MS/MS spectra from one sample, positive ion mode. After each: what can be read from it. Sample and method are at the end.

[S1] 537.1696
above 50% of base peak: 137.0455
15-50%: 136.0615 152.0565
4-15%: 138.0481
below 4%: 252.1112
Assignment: Tentative composition C20H25N8O10+. Estimated probability 0.76. tR 1.2 min.
Annotated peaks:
  136.0615 C5H6N5+
  137.0455 C5H5N4O+
  152.0565 C5H6N5O+

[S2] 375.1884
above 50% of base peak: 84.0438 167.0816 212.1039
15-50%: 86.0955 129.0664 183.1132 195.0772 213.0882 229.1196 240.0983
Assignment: Likely formula C15H26N4O7 ([M+H]+, ion C15H27N4O7+). Estimated probability 0.87. tR 1.4 min.
Annotated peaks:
  84.0438 C4H6NO+
  86.0955 C5H12N+
  129.0664 C5H9N2O2+
  167.0816 C8H11N2O2+
  183.1132 C9H15N2O2+
  212.1039 C11H16O4+•
  213.0882 C12H11N3O+•
  229.1196 C13H15N3O+•
Candidates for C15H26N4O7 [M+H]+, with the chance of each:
  0.15 Gln-Glu-Val, CC(C)C(NC(=O)C(CCC(=O)O)NC(=O)C(N)CCC(N)=O)C(=O)O
  0.09 Glu-Gln-Val, CC(C)C(NC(=O)C(CCC(N)=O)NC(=O)C(N)CCC(=O)O)C(=O)O
  0.76 not listed

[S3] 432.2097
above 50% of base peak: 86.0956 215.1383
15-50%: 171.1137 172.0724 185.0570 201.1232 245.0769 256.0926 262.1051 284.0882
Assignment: Fragments with one fitting formula: 86.0956 C5H12N+. Often a marker: 86.0956 (leucine or isoleucine immonium); isomers are possible. tR 1.3 min.

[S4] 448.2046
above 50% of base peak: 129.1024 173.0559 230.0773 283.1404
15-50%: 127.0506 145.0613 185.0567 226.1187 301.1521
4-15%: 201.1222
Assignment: Fragments with one fitting formula: 129.1024 C6H13N2O+. tR 1.3 min.

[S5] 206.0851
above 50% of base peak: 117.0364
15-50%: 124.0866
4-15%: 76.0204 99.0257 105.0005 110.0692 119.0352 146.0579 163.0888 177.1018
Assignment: Tentative composition C8H16NO3S+. Estimated probability 0.76. tR 1.4 min.
Annotated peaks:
  99.0257 C5H7S+
  105.0005 C3H5O2S+
  117.0364 C5H9OS+ (C3H7NO2 lost)

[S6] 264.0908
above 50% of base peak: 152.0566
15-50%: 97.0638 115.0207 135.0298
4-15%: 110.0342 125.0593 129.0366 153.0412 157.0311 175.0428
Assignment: Fragments with one fitting formula: 135.0298 C5H3N4O+, 125.0593 C7H9O2+, 110.0342 C4H4N3O+. tR 1.4 min.

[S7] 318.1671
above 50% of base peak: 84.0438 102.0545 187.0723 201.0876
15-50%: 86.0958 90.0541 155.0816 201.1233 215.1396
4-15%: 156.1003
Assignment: Likely formula C13H23N3O6 ([M+H]+, ion C13H24N3O6+). Estimated probability 0.97. tR 1.2 min.
Annotated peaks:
  84.0438 C4H6NO+
  86.0958 C5H12N+
  90.0541 C3H8NO2+
  102.0545 C4H8NO2+
  155.0816 C7H11N2O2+
  201.1233 C9H17N2O3+

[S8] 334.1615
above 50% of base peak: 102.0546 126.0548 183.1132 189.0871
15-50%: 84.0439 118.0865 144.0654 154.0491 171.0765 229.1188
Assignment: Tentatively Ser-Glu-Val, CC(C)C(NC(=O)C(CCC(=O)O)NC(=O)C(N)CO)C(=O)O or a related isomer (C13H23N3O7, [M+H]+). Estimated probability 0.55. tR 1.3 min.
Annotated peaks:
  84.0439 C4H6NO+
  102.0546 C4H8NO2+
  118.0865 C5H12NO2+
  126.0548 C6H8NO2+
  144.0654 C6H10NO3+
  154.0491 C7H8NO3+
  171.0765 C7H11N2O3+
  183.1132 C9H15N2O2+
  189.0871 C7H13N2O4+
  229.1188 C10H17N2O4+
Candidates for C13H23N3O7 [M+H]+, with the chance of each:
  0.55 Ser-Glu-Val, CC(C)C(NC(=O)C(CCC(=O)O)NC(=O)C(N)CO)C(=O)O
  0.04 Glu-Ser-Val, CC(C)C(NC(=O)C(CO)NC(=O)C(N)CCC(=O)O)C(=O)O
  0.41 not listed

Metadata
Organism or sample type: Kyphosus vaigiensis
Mass spectrometer: maXis
Preparation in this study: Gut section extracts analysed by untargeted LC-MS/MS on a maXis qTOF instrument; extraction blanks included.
Material: gut (foregut or midgut)
Setting: farmed
Treatment: Gracilaria diet
Data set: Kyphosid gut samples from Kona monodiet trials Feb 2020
Tags: fish, seaweed, digestion, metabolomics
MassIVE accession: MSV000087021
